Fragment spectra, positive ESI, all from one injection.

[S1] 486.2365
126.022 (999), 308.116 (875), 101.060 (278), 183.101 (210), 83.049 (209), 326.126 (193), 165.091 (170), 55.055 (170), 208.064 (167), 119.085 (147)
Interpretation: Fragments with one fitting formula: 119.085 C9H11+, 101.060 C5H9O2+, 83.049 C5H7O+, 55.055 C4H7+. Tentative formulas, best first: C20H40NO10S+, score 0.29. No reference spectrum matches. Eluted at 178 s.

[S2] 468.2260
126.022 (999, C2H8NO3S+), 183.101 (768, C10H15O3+), 308.116 (715, C12H22NO6S+ loss of C8H16O3), 83.049 (494, C5H7O+), 55.055 (461, C4H7+), 165.091 (315, C10H13O2+), 290.106 (265, C12H20NO5S+ loss of C8H18O4), 326.127 (213, C12H24NO7S+ loss of C8H14O2), 119.085 (195, C9H11+), 266.069 (194, C9H16NO6S+)
Interpretation: Best ion formula, uncertain: C20H38NO9S+. Estimated probability 0.63. Eluted at 178 s.

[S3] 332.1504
162.019 (999, C3H9NNaO3S+ loss of C10H18O2), 148.004 (152), 314.140 (105, C13H25NNaO4S+ loss of H2O), 332.151 (78, C13H27NNaO5S+ (precursor)), 149.999 (45), 113.059 (37)
Interpretation: Best ion formula, uncertain: C13H27NNaO5S+. Estimated probability 0.76. Eluted at 179 s.
Possible structures for C13H27NO5S [M+Na]+ (probability): CN(CCS(=O)(=O)O)C(=O)CCCCCCCCCO (in silico) (7%); CCCCCCCC(O)CC(=O)N(C)CCS(=O)(=O)O (in silico) (4%); not listed (89%)

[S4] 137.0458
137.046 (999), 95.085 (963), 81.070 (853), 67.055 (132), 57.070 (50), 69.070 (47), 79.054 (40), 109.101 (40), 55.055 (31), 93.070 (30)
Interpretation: The ion is C5H5N4O+. Much of the strong signal is not assigned to this ion. Eluted at 183 s.

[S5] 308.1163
126.022 (999), 81.070 (539, C6H9+), 137.132 (357, C10H17+ loss of C2H5NO6S), 147.117 (319, C11H15+ loss of CH7NO6S), 95.085 (273, C7H11+), 123.117 (267), 165.127 (183, C11H17O+ loss of CH5NO5S), 69.070 (176, C5H9+), 107.086 (143, C8H11+), 55.055 (140, C4H7+)
Interpretation: Best ion formula, uncertain: C12H22NO6S+. Another ion of the same compound would help confirm this. Estimated probability 0.76. Eluted at 187 s.

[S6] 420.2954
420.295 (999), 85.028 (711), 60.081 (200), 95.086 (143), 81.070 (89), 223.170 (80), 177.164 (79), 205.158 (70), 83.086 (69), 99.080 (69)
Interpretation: Tentative formulas, best first: C21H42NO7+, score 0.82. Under C21H42NO7+: fragment formulas: 223.170 C14H23O2+, 205.158 C14H21O+, 177.164 C13H21+, 99.080 C6H11O+, 95.086 C7H11+, 85.028 C4H5O2+, 83.086 C6H11+, 81.070 C6H9+. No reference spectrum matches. Eluted at 187 s.

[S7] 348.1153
348.115 (999, C17H16F2N3O3+ (precursor)), 330.104 (473, C17H14F2N3O2+ loss of H2O), 136.062 (76), 211.100 (25), 171.931 (24), 75.964 (23), 70.065 (22, C4H8N+), 188.027 (22), 86.096 (22, C5H12N+), 66.036 (20, CH5FNO+)
Interpretation: Best ion formula, uncertain: C17H16F2N3O3+. This scan alone may not settle the call. Estimated probability 0.69. Eluted at 188 s.

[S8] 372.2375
372.238 (999, C19H34NO6+ (precursor)), 169.122 (382, C10H17O2+), 71.049 (307, C4H7O+), 85.028 (145, C4H5O2+), 81.070 (132, C6H9+), 60.081 (113, C3H10N+), 295.154 (111, C16H23O5+ loss of C3H11NO), 123.117 (105), 133.101 (94), 112.112 (79, C7H14N+)
Interpretation: Ion C19H34NO6+, likely [M+H]+ of C19H33NO6; structure open. Estimated probability 0.73. Eluted at 189 s.

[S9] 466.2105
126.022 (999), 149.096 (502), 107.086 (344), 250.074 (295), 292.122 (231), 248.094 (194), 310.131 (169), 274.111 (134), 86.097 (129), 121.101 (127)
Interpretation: Fragments with one fitting formula: 149.096 C10H13O+, 107.086 C8H11+, 86.097 C5H12N+. Tentative formulas, best first: C20H36NO9S+, score 0.38. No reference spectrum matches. Eluted at 192 s.

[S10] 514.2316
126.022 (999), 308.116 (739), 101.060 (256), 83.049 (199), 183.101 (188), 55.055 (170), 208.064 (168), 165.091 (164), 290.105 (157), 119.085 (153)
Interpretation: Fragments with one fitting formula: 119.085 C9H11+, 101.060 C5H9O2+, 83.049 C5H7O+, 55.055 C4H7+. Tentative formulas, best first: C21H40NO11S+, score 0.19. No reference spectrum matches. Eluted at 193 s.

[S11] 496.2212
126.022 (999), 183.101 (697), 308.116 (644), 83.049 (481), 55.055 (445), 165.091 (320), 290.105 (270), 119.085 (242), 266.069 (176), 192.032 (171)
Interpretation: Tentative formulas, best first: C21H38NO10S+, score 0.82. Under C21H38NO10S+: peaks explained: 308.116 C12H22NO6S+, 290.105 C12H20NO5S+, 266.069 C9H16NO6S+, 192.032 C6H10NO4S+, 183.101 C10H15O3+, 165.091 C10H13O2+, 126.022 C2H8NO3S+, 119.085 C9H11+, 83.049 C5H7O+, 55.055 C4H7+. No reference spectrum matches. Eluted at 193 s.

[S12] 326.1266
126.022 (999, C2H8NO3S+), 308.116 (547, C12H22NO6S+ loss of H2O), 101.060 (419, C5H9O2+), 86.096 (246, C5H12N+), 83.049 (225, C5H7O+), 185.165 (192), 55.055 (189, C4H7+), 136.087 (165), 72.081 (161, C4H10N+), 208.064 (153, C7H14NO4S+ loss of C5H10O3)
Interpretation: Ion C12H24NO7S+, likely [M+H]+ of C12H23NO7S; structure open. Estimated probability 0.85. Eluted at 194 s.

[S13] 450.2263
162.022 (999, C5H8NO3S+), 144.011 (227, C5H6NO2S+), 290.142 (221, C13H24NO4S+ loss of C6H12N2O3), 116.016 (206, C4H6NOS+), 69.070 (187, C5H9+), 187.115 (146, C10H19OS+), 98.060 (137, C5H8NO+), 144.065 (117, C6H10NO3+), 307.168 (74, C13H27N2O4S+ loss of C6H9NO3), 184.073 (60)
Interpretation: Best ion formula, uncertain: C19H36N3O7S+. Estimated probability 0.61. Eluted at 195 s.
Possible structures for C19H35N3O7S [M+H]+ (probability): CCCCCC(O)CCCC(CC(=O)NC(CS)C(=O)NCC(=O)O)C(N)C(=O)O (38%); not listed (62%)

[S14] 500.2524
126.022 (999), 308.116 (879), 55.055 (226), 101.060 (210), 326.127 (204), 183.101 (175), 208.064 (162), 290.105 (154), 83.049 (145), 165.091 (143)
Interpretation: Fragments with one fitting formula: 101.060 C5H9O2+, 83.049 C5H7O+, 55.055 C4H7+. Tentative formulas, best first: C21H42NO10S+, score 0.25. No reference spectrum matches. Eluted at 196 s.

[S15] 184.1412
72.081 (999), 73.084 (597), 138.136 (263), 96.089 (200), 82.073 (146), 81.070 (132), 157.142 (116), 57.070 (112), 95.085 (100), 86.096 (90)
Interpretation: The ion is C11H19O2+. What was isolated is the M+1 isotope of that ion. Eluted at 202 s.

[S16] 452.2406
184.073 (999, C5H15NO4P+), 104.107 (937, C5H14NO+), 86.096 (226, C5H12N+), 452.237 (175, C20H39NO8P+ (precursor)), 125.000 (80, C2H6O4P+), 434.229 (69, C20H37NO7P+ loss of H2O), 70.065 (55, C4H8N+), 60.081 (48, C3H10N+), 126.021 (30)
Interpretation: Ion C20H39NO8P+, likely [M+H]+ of C20H38NO8P; structure open. Estimated probability 0.84. Eluted at 203 s.

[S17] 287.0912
91.054 (999, C7H7+ loss of C9H8O5), 228.159 (387), 144.138 (179), 85.029 (95, C4H5O2+), 60.081 (79), 181.049 (61, C9H9O4+ loss of C7H6O), 163.039 (56, C9H7O3+ loss of C7H8O2), 168.138 (50), 139.040 (43, C7H7O3+ loss of C9H8O2), 167.086 (40, C13H11+ loss of C3H4O5)
Interpretation: Best ion formula, uncertain: C16H15O5+. Estimated probability 0.87. Eluted at 204 s.

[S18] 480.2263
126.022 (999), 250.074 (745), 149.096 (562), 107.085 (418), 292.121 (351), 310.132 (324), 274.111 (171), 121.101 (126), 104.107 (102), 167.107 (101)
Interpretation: Fragments with one fitting formula: 149.096 C10H13O+, 107.085 C8H11+, 104.107 C5H14NO+. Tentative formulas, best first: C21H38NO9S+, score 0.31. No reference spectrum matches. Eluted at 207 s.

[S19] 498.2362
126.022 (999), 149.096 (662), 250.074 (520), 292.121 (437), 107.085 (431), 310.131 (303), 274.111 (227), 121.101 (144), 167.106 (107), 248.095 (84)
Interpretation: Fragments with one fitting formula: 149.096 C10H13O+, 107.085 C8H11+. Tentative formulas, best first: C21H40NO10S+, score 0.47. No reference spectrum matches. Eluted at 208 s.

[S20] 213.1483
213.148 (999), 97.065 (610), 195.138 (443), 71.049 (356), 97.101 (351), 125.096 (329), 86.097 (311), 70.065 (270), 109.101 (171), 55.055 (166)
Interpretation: Mass differences fit H2O to 195.138. Fragments with one fitting formula: 125.096 C8H13O+, 109.101 C8H13+, 97.101 C7H13+, 97.065 C6H9O+, 71.049 C4H7O+, 55.055 C4H7+. Formula: undetermined. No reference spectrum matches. Eluted at 208 s.

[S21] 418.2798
418.280 (999, C21H40NO7+ (precursor)), 83.049 (238, C5H7O+), 85.029 (192, C4H5O2+), 71.049 (181, C4H7O+), 197.153 (151, C12H21O2+), 60.081 (133, C3H10N+), 101.060 (99, C5H9O2+), 55.055 (92, C4H7+), 161.132 (82, C12H17+), 213.076 (81, C10H13O5+)
Interpretation: A weak lead: CAR 14:1;O3, C21H39NO7, [M+H]+. Estimated probability 0.50. Eluted at 208 s.

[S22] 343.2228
343.223 (999, C17H31N2O5+ (precursor)), 283.202 (218, C15H27N2O3+ loss of C2H4O2), 259.109 (102), 129.102 (69, C6H13N2O+), 70.065 (47, C4H8N+), 242.175 (39, C13H24NO3+ loss of C4H7NO2), 258.106 (39), 86.097 (35, C5H12N+), 84.081 (35, C5H10N+), 135.066 (33)
Interpretation: Best ion formula, uncertain: C17H31N2O5+. Estimated probability 0.61. Eluted at 209 s.

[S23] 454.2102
126.022 (999, C2H8NO3S+), 308.116 (674, C12H22NO6S+ loss of C7H14O3), 101.060 (274, C5H9O2+), 55.055 (240, C4H7+), 83.049 (219, C5H7O+), 183.101 (170, C10H15O3+), 165.091 (164, C10H13O2+), 119.085 (137, C9H11+), 290.105 (137, C12H20NO5S+ loss of C7H16O4), 192.033 (137, C6H10NO4S+)
Interpretation: Best ion formula, uncertain: C19H36NO9S+. Estimated probability 0.57. Eluted at 209 s.

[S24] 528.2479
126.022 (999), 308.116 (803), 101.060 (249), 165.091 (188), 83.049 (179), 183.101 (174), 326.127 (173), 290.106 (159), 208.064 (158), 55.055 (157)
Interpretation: Fragments with one fitting formula: 101.060 C5H9O2+, 83.049 C5H7O+, 55.055 C4H7+. Formula: undetermined. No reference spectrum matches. Eluted at 210 s.

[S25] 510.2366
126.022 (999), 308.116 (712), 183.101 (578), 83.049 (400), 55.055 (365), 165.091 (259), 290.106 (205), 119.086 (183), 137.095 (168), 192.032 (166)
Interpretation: Fragments with one fitting formula: 119.086 C9H11+, 83.049 C5H7O+, 55.055 C4H7+. Tentative formulas, best first: C22H40NO10S+, score 0.42. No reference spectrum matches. Eluted at 211 s.

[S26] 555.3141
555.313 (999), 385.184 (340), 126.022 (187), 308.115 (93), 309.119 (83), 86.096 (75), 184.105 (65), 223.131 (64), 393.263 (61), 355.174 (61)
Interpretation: Fragments with one fitting formula: 86.096 C5H12N+. Possible markers: 86.096 (leucine or isoleucine immonium). Formula: undetermined. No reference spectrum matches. Eluted at 212 s.

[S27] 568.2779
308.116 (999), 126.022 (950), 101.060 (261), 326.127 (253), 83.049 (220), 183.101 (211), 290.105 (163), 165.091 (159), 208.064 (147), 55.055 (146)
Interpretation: Fragments with one fitting formula: 101.060 C5H9O2+, 83.049 C5H7O+, 55.055 C4H7+. Tentative formulas, best first: C25H46NO11S+, score 0.17. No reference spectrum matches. Eluted at 212 s.

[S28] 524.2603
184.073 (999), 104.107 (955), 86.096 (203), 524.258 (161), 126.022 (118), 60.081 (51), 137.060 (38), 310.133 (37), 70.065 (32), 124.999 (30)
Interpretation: Fragments with one fitting formula: 104.107 C5H14NO+, 86.096 C5H12N+, 60.081 C3H10N+. Possible markers: 104.107 (choline). Formula: undetermined. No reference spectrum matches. Eluted at 213 s.

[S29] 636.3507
184.073 (999, C5H15NO4P+), 104.107 (761, C5H14NO+), 86.097 (174, C5H12N+), 125.000 (58, C2H6O4P+), 126.022 (44), 308.118 (41), 60.081 (32), 70.065 (25), 434.230 (25), 618.335 (22)
Interpretation: Best ion formula, uncertain: C30H55NO11P+. Likely class: Glycerophospholipids. Estimated probability 0.74. Eluted at 213 s.

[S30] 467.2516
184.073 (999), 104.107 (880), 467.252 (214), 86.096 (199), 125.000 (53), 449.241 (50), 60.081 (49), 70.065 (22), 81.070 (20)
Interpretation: Fragments with one fitting formula: 104.107 C5H14NO+, 86.096 C5H12N+. Possible markers: 104.107 (choline). Tentative formulas, best first: C25H36N2NaO5+, score 0.28. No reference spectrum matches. Eluted at 214 s.

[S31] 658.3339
104.107 (999, C5H14NO+), 86.096 (396, C5H12N+), 475.265 (205), 126.021 (176), 599.256 (168, C27H45NaO11P+ loss of C3H9N), 308.116 (128), 337.215 (98), 83.049 (69, C5H7O+), 307.203 (68), 392.018 (64)
Interpretation: Best ion formula, uncertain: C30H54NNaO11P+. Another ion of the same compound would help confirm this. Estimated probability 0.71. Eluted at 215 s.

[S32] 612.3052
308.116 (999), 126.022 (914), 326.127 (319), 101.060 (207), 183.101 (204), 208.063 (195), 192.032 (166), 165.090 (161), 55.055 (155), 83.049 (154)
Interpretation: Fragments with one fitting formula: 101.060 C5H9O2+, 83.049 C5H7O+, 55.055 C4H7+. Formula: undetermined. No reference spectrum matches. Eluted at 218 s.

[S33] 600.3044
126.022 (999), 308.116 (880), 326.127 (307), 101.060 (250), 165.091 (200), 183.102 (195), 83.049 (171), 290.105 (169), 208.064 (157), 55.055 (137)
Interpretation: Tentative formulas, best first: C26H50NO12S+, score 0.80. Under C26H50NO12S+: fragment formulas: 326.127 C12H24NO7S+, 308.116 C12H22NO6S+, 290.105 C12H20NO5S+, 208.064 C7H14NO4S+, 183.102 C10H15O3+, 165.091 C10H13O2+, 101.060 C5H9O2+, 83.049 C5H7O+, 55.055 C4H7+. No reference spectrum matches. Eluted at 219 s.

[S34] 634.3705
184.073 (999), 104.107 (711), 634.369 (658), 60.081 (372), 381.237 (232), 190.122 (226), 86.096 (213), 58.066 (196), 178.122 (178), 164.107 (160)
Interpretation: Fragments with one fitting formula: 164.107 C10H14NO+, 104.107 C5H14NO+, 86.096 C5H12N+, 60.081 C3H10N+, 58.066 C3H8N+. Possible markers: 104.107 (choline). Formula: undetermined. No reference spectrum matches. Eluted at 220 s.

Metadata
Source given for the study: environmental samples
Acquired on: Q Exactive
Run details: method: C18 reversed-phase, positive mode, Q Exactive DDA
Title: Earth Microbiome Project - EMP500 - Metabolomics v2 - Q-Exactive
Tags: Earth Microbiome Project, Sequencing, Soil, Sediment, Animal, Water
